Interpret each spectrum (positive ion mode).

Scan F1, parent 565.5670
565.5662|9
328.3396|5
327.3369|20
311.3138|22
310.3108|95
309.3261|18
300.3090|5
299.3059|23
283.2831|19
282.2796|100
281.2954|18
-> Likely N-[2-(hexadecanoylamino)ethyl]octadecanamide, CCCCCCCCCCCCCCCCCC(=O)NCCNC(=O)CCCCCCCCCCCCCCC or a close isomer (C36H72N2O2, [M+H]+). Retention time: 603 s.
Structure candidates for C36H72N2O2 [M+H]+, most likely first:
- 73% N-[2-(hexadecanoylamino)ethyl]octadecanamide, CCCCCCCCCCCCCCCCCC(=O)NCCNC(=O)CCCCCCCCCCCCCCC
- 27% none of these
Peaks:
- 281.2954 C18H37N2+
- 282.2796 C18H36NO+
- 299.3059 C18H39N2O+
- 309.3261 C20H41N2+
- 310.3108 C20H40NO+
- 327.3369 C20H43N2O+
- 565.5662 C36H73N2O2+ precursor

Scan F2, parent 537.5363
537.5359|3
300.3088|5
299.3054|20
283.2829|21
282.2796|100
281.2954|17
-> Tentatively N-[2-(hexadecanoylamino)ethyl]hexadecanamide, CCCCCCCCCCCCCCCC(=O)NCCNC(=O)CCCCCCCCCCCCCCC or a related isomer (C34H68N2O2, [M+H]+). Likely class: Fatty Acyls. Retention time: 694 s.
Structure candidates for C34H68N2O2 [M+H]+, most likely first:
- 68% N-[2-(hexadecanoylamino)ethyl]hexadecanamide, CCCCCCCCCCCCCCCC(=O)NCCNC(=O)CCCCCCCCCCCCCCC
- 32% none of these
Peaks:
- 281.2954 C18H37N2+
- 282.2796 C18H36NO+
- 299.3054 C18H39N2O+
- 537.5359 C34H69N2O2+ precursor

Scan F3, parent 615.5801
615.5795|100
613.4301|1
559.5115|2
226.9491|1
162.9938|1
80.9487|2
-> Ion formula C38H76N2NaO2+; adduct and structure open. This ion alone may not settle the call. Retention time: 723 s.

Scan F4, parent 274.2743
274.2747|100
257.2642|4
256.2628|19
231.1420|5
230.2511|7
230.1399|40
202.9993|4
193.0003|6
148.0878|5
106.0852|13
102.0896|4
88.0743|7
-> Best ion formula, uncertain: C16H36NO2+. Retention time: 729 s.

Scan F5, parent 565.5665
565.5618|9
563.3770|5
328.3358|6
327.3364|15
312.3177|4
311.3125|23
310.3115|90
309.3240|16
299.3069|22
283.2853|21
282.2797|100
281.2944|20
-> Likely N-[2-(hexadecanoylamino)ethyl]octadecanamide, CCCCCCCCCCCCCCCCCC(=O)NCCNC(=O)CCCCCCCCCCCCCCC or a close isomer (C36H72N2O2, [M+H]+). Retention time: 636 s.
Structure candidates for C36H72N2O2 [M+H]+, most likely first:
- 73% N-[2-(hexadecanoylamino)ethyl]octadecanamide, CCCCCCCCCCCCCCCCCC(=O)NCCNC(=O)CCCCCCCCCCCCCCC
- 27% none of these
Peaks:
- 281.2944 C18H37N2+
- 282.2797 C18H36NO+
- 310.3115 C20H40NO+
- 327.3364 C20H43N2O+
- 565.5618 C36H73N2O2+ precursor

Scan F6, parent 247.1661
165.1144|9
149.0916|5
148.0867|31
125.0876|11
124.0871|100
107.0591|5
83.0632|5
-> Best ion formula, uncertain: C12H19N6+. Retention time: 728 s.
Peaks:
- 124.0871 C6H10N3+
- 148.0867 C8H10N3+ (loss of C4H9N3)
- 165.1144 C8H13N4+ (loss of C4H6N2)

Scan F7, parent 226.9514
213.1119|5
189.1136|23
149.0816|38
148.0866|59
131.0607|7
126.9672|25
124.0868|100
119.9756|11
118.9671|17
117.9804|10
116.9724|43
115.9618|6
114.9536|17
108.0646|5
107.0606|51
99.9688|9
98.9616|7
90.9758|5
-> Reads as inorganic or metal-containing ion. A better scan would help confirm this. Retention time: 732 s.

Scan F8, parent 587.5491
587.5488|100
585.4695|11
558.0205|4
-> Ion formula C36H72N2NaO2+; adduct and structure open. This ion alone may not settle the call. Retention time: 597 s.

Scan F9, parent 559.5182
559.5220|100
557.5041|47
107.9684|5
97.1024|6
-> Reads as inorganic or metal-containing ion. A better scan would help confirm this. Retention time: 671 s.

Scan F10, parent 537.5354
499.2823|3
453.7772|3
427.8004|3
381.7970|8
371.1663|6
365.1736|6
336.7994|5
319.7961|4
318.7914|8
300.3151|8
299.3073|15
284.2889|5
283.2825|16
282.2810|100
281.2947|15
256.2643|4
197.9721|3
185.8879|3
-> Ion formula C34H69N2O2+; adduct and structure open. Retention time: 608 s.

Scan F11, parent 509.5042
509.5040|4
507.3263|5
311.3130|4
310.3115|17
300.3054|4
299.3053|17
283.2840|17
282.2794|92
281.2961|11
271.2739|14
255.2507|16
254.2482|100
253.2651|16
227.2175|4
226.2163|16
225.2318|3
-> Tentatively N-[2-(tetradecanoylamino)ethyl]hexadecanamide, CCCCCCCCCCCCCCCC(=O)NCCNC(=O)CCCCCCCCCCCCC or a related isomer (C32H64N2O2, [M+H]+). Likely class: Fatty Acyls. Retention time: 643 s.
Structure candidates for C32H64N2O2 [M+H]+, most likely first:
- 50% N-[2-(tetradecanoylamino)ethyl]hexadecanamide, CCCCCCCCCCCCCCCC(=O)NCCNC(=O)CCCCCCCCCCCCC
- 50% none of these
Peaks:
- 226.2163 C14H28NO+
- 254.2482 C16H32NO+
- 271.2739 C16H35N2O+
- 281.2961 C18H37N2+
- 282.2794 C18H36NO+
- 299.3053 C18H39N2O+
- 310.3115 C20H40NO+
- 509.5040 C32H65N2O2+ precursor

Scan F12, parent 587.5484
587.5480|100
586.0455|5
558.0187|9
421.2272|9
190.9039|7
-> Ion formula C36H72N2NaO2+; adduct and structure open. This ion alone may not settle the call. Retention time: 634 s.

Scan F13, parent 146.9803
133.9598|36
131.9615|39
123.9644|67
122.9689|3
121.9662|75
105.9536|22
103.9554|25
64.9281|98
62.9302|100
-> Reads as inorganic or metal-containing ion. Retention time: 730 s.

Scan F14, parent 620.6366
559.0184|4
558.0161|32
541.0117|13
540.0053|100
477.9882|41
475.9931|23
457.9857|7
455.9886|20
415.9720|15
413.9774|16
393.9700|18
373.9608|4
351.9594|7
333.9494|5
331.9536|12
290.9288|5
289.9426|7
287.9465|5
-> Reads as inorganic or metal-containing ion. A better scan would help confirm this. Retention time: 593 s.

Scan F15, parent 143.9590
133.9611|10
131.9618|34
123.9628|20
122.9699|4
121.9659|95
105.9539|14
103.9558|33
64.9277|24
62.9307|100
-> Reads as inorganic or metal-containing ion. Retention time: 709 s.

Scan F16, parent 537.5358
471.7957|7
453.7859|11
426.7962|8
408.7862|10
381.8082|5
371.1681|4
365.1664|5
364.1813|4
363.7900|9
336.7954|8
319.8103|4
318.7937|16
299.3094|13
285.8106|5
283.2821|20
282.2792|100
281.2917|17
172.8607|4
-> Tentatively N-[2-(hexadecanoylamino)ethyl]hexadecanamide, CCCCCCCCCCCCCCCC(=O)NCCNC(=O)CCCCCCCCCCCCCCC or a related isomer (C34H68N2O2, [M+H]+). Likely class: Fatty Acyls. Retention time: 640 s.
Structure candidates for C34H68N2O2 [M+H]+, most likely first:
- 63% N-[2-(hexadecanoylamino)ethyl]hexadecanamide, CCCCCCCCCCCCCCCC(=O)NCCNC(=O)CCCCCCCCCCCCCCC
- 37% none of these
Peaks:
- 282.2792 C18H36NO+

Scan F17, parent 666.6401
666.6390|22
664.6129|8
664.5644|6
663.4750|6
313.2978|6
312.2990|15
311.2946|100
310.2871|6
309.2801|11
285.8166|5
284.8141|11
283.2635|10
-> Best ion formula, uncertain: C42H84NO4+. Retention time: 591 s.
Structure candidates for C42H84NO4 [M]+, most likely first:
- 30% dimethylbis[2-(octadecanoyloxy)ethyl]azanium, CCCCCCCCCCCCCCCCCC(=O)OCC[N+](C)(C)CCOC(=O)CCCCCCCCCCCCCCCCC
- 70% none of these
Peaks:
- 283.2635 C18H35O2+
- 311.2946 C20H39O2+
- 666.6390 C42H84NO4+ precursor

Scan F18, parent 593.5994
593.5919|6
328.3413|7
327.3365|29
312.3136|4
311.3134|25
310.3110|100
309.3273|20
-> Likely CCCCCCCCCCCCCCCCCC(=O)NCCNC(=O)CCCCCCCCCCCCCCCCC or a close isomer (C38H76N2O2, [M+H]+). Likely class: Fatty Acyls. Retention time: 723 s.
Structure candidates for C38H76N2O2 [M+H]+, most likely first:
- 75% CCCCCCCCCCCCCCCCCC(=O)NCCNC(=O)CCCCCCCCCCCCCCCCC
- 25% none of these
Peaks:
- 309.3273 C20H41N2+
- 310.3110 C20H40NO+
- 327.3365 C20H43N2O+
- 593.5919 C38H77N2O2+ precursor

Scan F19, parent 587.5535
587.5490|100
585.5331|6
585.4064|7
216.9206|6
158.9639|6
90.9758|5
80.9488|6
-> Reads as inorganic or metal-containing ion. Retention time: 698 s.

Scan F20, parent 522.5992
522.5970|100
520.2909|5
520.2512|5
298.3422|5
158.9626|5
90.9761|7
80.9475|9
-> Reads as inorganic or metal-containing ion. Retention time: 717 s.

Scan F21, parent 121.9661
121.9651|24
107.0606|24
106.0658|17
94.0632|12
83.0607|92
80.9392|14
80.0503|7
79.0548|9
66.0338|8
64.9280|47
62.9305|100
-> Reads as inorganic or metal-containing ion. Retention time: 730 s.

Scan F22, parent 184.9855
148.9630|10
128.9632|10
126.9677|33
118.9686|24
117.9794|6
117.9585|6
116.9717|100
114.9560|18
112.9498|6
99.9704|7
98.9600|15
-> Reads as inorganic or metal-containing ion. Retention time: 702 s.

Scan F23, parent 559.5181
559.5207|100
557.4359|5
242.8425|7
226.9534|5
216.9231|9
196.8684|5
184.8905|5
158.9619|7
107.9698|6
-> Reads as inorganic or metal-containing ion. Retention time: 725 s.

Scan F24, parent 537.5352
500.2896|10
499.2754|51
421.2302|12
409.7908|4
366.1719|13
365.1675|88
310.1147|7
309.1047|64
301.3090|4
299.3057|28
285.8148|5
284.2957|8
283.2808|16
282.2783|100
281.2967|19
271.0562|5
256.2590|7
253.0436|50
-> Likely N-[2-(hexadecanoylamino)ethyl]hexadecanamide, CCCCCCCCCCCCCCCC(=O)NCCNC(=O)CCCCCCCCCCCCCCC or a close isomer (C34H68N2O2, [M+H]+). Some main peaks are unassigned, so the spectrum may be mixed. Retention time: 587 s.

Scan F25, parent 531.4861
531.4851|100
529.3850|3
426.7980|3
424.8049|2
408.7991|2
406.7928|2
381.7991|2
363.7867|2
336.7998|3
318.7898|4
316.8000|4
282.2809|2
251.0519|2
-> Ion formula C32H64N2NaO2+; adduct and structure open. This ion alone may not settle the call. Retention time: 644 s.

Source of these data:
Organism: Acinonyx jubatus
Acquired on: maXis
Run details: extract: 50% methanol; material: feces; method: C18 UHPLC, maXis Q-TOF, positive mode; treatment: diet transition phase 1
Study: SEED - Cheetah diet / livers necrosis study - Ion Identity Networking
